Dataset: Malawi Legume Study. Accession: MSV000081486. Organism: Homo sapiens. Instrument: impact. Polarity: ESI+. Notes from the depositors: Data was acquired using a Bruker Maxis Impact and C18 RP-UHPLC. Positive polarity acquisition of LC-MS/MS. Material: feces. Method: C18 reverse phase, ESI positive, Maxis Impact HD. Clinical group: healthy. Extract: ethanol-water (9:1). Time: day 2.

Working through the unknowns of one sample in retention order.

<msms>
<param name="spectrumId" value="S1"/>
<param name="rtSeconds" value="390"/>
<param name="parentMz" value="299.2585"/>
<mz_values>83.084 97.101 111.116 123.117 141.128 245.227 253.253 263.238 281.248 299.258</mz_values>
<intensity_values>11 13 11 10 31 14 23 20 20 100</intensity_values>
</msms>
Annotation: Likely formula C18H34O3 ([M+H]+, ion C18H35O3+).
Peak assignments: 299.258 C18H35O3+ (precursor) | 281.248 C18H33O2+ loss of H2O | 253.253 C17H33O+ loss of CH2O2 | 141.128 C9H17O+ | 123.117 C9H15+ | 111.116 C8H15+ | 97.101 C7H13+ | 83.084 C6H11+
Structure candidates for C18H34O3 [M+H]+, most likely first: 10-Oxooctadecanoic acid, CCCCCCCCC(=O)CCCCCCCCC(=O)O (0.26) | FA 18:1+1O, CCCCCCCCC1OC1CCCCCCCC(=O)O (0.05) | other (0.69)

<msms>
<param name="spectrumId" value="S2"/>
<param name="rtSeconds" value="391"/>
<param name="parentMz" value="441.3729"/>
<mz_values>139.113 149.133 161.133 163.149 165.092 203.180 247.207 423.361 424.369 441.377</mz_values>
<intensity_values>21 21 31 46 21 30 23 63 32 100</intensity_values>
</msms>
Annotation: Ranked ion formulas (unconfirmed): C30H49O2+, score 0.94. If C30H49O2+: assigned ions: 423.361 C30H47O+, 203.180 C15H23+, 163.149 C12H19+, 161.133 C12H17+, 149.133 C11H17+. Losses from the precursor: H2O to 423.361.

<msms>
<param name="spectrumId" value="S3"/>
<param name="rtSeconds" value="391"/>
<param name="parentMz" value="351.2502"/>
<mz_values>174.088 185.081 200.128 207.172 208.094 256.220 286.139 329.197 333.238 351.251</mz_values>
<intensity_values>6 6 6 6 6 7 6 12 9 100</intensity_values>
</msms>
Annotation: Best ion formula, uncertain: C19H36NaO4+. This ion alone may not settle the call.

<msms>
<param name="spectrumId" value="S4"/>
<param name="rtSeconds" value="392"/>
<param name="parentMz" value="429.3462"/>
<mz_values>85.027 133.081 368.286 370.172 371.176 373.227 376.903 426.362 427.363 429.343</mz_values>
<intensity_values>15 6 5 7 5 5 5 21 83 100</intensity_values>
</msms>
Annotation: Ion formula C25H46N2NaO2+; adduct and structure open. This ion alone may not settle the call.

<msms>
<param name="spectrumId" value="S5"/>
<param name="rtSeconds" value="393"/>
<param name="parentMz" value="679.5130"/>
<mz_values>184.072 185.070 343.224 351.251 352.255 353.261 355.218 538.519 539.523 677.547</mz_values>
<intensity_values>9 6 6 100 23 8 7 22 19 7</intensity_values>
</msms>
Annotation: Best ion formula, uncertain: C38H72NaO8+. A better scan would help confirm this.
Peak assignments: 351.251 C19H36NaO4+

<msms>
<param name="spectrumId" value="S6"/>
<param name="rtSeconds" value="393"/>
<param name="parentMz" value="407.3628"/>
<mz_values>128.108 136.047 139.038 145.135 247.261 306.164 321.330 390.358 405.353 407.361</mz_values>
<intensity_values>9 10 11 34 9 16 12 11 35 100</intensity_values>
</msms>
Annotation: Best ion formula, uncertain: C25H47N2O2+. A better scan would help confirm this.

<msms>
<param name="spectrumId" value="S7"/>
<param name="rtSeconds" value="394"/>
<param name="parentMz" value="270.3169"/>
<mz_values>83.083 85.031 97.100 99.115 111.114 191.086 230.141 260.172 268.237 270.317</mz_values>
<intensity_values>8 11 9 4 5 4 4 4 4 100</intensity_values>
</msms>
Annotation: Best ion formula, uncertain: C18H40N+. A better scan would help confirm this.

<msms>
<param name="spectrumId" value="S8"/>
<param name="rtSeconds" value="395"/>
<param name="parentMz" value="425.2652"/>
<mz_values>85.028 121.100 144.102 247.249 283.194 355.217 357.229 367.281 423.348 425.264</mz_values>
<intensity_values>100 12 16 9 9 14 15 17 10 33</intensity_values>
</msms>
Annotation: Best ion formula, uncertain: C22H37N2O6+.
Peak assignments: 425.264 C22H37N2O6+ (precursor) | 144.102 C7H14NO2+ | 85.028 C4H5O2+

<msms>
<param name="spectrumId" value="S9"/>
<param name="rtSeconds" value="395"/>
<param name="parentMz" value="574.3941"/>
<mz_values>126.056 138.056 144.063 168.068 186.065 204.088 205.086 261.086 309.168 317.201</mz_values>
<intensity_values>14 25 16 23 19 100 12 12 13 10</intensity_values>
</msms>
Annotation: Best ion formula, uncertain: C30H56NO9+. A better scan would help confirm this.

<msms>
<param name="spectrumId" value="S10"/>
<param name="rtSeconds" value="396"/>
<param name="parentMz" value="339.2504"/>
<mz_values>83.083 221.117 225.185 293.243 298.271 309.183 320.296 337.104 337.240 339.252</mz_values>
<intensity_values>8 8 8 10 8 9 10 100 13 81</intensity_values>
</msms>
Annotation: Best ion formula, uncertain: C18H36NaO4+. A better scan would help confirm this. Much of the strong signal is not assigned to this ion.

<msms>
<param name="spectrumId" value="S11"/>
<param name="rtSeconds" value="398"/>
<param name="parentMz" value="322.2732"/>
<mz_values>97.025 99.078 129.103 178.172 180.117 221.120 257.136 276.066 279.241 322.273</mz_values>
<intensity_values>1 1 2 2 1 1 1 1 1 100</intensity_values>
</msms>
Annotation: Best ion formula, uncertain: C20H36NO2+. A better scan would help confirm this.

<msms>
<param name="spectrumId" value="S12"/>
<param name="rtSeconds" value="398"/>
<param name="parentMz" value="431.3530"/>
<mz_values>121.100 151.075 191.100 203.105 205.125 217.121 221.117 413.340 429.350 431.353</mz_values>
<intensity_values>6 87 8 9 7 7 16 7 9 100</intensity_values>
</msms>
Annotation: Best ion formula, uncertain: C28H47O3+.
Peak assignments: 431.353 C28H47O3+ (precursor) | 413.340 C28H45O2+ loss of H2O | 221.117 C13H17O3+ | 151.075 C9H11O2+ | 121.100 C9H13+

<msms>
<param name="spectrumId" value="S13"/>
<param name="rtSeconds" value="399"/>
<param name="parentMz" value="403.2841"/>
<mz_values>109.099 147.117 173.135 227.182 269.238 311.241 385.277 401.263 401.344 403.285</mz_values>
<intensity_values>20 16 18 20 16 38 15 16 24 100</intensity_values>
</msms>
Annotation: Best ion formula, uncertain: C25H39O4+.

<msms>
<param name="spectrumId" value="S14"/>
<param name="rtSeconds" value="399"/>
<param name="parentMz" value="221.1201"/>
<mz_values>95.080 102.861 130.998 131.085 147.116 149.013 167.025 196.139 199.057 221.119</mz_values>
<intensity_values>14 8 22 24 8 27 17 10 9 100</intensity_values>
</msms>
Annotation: Not annotated.

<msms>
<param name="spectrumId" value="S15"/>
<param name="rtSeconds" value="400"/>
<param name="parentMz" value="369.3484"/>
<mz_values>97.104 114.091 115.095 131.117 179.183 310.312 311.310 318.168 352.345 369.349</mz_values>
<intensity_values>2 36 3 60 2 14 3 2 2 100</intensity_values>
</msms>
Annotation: Likely formula C22H44N2O2 ([M+H]+, ion C22H45N2O2+). A better scan would help confirm this.
Peak assignments: 369.349 C22H45N2O2+ (precursor) | 131.117 C6H15N2O+ | 114.091 C6H12NO+

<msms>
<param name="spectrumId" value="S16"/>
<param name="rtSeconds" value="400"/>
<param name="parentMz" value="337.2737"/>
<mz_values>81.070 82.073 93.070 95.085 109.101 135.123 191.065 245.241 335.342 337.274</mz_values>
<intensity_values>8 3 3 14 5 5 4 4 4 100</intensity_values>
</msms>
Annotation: Ion formula C21H37O3+; adduct and structure open.

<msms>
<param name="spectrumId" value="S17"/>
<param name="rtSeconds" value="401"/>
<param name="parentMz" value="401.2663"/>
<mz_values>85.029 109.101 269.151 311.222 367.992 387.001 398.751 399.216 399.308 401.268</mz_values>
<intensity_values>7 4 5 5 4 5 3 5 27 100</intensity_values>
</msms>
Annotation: Ion formula C23H38NaO4+; adduct and structure open. This ion alone may not settle the call.

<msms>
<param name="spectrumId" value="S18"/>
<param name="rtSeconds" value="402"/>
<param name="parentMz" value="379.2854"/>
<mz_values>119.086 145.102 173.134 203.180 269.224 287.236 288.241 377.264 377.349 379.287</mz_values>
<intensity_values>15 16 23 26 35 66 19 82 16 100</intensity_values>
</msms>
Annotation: Fragments with one fitting formula: 119.086 C9H11+.

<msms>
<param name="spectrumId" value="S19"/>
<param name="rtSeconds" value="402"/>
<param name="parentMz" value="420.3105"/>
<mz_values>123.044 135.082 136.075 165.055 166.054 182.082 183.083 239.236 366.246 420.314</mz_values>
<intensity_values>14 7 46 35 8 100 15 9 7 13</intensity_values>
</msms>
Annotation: Best ion formula, uncertain: C25H42NO4+.

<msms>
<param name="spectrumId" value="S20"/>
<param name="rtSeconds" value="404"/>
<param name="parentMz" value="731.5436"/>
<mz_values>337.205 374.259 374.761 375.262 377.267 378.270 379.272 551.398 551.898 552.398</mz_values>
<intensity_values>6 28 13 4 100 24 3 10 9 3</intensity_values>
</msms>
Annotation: Ion formula C42H76NaO8+; adduct and structure open. A better scan would help confirm this.
Peak assignments: 374.259 C27H34O+•

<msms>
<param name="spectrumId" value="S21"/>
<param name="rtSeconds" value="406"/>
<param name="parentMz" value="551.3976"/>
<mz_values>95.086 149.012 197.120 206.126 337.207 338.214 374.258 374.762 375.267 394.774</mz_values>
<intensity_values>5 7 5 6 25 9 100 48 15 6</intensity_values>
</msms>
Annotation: Best ion formula, uncertain: C31H56N2O4P+. This ion alone may not settle the call.
Peak assignments: 375.267 C20H40O4P+ | 95.086 C7H11+

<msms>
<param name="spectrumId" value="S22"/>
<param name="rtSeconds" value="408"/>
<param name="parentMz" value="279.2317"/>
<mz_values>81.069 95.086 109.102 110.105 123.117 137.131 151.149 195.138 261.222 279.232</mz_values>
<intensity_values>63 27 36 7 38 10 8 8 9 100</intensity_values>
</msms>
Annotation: Likely formula C18H30O2 ([M+H]+, ion C18H31O2+).
Peak assignments: 279.232 C18H31O2+ (precursor) | 261.222 C18H29O+ loss of H2O | 195.138 C12H19O2+ loss of C6H12 | 151.149 C11H19+ | 123.117 C9H15+ | 95.086 C7H11+ | 81.069 C6H9+

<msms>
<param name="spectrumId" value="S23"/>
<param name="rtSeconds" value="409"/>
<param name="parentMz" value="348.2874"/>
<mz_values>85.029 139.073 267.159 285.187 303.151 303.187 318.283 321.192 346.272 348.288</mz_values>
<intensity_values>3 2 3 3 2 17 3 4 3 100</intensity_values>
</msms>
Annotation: Ion formula C20H39NNaO2+; adduct and structure open. This ion alone may not settle the call.

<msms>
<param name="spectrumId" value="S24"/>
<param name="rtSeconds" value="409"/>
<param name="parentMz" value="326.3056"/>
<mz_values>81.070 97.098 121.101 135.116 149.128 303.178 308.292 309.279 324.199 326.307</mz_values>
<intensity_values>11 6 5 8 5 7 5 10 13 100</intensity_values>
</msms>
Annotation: Ion formula C20H40NO2+; adduct and structure open.

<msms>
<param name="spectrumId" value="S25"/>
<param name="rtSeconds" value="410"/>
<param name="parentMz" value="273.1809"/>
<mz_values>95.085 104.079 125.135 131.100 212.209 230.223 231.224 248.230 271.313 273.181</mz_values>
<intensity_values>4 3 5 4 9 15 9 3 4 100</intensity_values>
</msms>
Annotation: Best ion formula, uncertain: C13H25N2O4+. The call may need more than this one scan.

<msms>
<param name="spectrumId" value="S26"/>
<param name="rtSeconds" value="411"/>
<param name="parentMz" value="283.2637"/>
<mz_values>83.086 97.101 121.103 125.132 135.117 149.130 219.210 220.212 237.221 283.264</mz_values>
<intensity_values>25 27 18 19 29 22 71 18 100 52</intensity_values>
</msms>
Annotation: Likely formula C18H34O2 ([M+H]+, ion C18H35O2+).
Peak assignments: 283.264 C18H35O2+ (precursor) | 237.221 C16H29O+ loss of C2H6O | 219.210 C16H27+ loss of C2H8O2 | 135.117 C10H15+ | 125.132 C9H17+ | 97.101 C7H13+ | 83.086 C6H11+

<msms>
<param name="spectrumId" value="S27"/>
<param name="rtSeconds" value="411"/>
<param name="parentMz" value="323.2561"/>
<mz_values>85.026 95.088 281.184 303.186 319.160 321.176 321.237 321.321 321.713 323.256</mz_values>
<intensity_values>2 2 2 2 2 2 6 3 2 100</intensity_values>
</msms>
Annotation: Ion formula C18H36NaO3+; adduct and structure open. This ion alone may not settle the call.

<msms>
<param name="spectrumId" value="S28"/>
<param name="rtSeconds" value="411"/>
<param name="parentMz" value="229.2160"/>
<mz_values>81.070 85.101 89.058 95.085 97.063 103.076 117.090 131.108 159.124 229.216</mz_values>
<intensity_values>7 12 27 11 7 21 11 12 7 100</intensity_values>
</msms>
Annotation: Ion formula C14H29O2+; adduct and structure open.

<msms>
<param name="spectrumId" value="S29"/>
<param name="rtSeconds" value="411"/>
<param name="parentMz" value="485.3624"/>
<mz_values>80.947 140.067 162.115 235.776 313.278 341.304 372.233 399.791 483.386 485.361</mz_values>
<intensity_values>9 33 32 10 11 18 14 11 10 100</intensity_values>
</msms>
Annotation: Best ion formula, uncertain: C31H49O4+. A better scan would help confirm this.

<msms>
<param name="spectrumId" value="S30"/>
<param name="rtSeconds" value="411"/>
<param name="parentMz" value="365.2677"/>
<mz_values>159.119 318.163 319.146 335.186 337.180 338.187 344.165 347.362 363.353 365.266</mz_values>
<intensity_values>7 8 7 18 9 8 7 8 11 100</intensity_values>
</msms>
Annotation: Not annotated.

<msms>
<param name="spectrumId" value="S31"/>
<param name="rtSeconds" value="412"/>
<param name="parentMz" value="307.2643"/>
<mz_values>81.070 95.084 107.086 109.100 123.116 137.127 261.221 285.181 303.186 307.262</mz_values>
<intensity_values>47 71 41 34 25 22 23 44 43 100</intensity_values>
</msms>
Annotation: Ion formula C20H35O2+; adduct and structure open. May be an in-source fragment.

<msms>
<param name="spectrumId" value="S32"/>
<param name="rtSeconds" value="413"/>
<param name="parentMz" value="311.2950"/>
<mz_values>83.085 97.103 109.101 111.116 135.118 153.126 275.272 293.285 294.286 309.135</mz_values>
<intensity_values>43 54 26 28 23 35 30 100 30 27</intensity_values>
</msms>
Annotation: Ion formula C20H39O2+; adduct and structure open.

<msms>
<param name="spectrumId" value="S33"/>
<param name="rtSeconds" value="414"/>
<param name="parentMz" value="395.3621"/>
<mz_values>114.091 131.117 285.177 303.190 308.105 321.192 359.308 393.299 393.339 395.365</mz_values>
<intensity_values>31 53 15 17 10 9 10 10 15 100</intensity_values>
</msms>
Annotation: Best ion formula, uncertain: C24H47N2O2+. A better scan would help confirm this.

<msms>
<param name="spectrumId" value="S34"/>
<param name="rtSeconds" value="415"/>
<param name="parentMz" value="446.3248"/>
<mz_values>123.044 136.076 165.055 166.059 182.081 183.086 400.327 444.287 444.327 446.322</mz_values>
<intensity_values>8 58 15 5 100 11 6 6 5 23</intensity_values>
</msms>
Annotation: Ion formula C27H44NO4+; adduct and structure open. A better scan would help confirm this.
Peak assignments: 446.322 C27H44NO4+ (precursor) | 182.081 C9H12NO3+ | 165.055 C9H9O3+ | 136.076 C8H10NO+ | 123.044 C7H7O2+
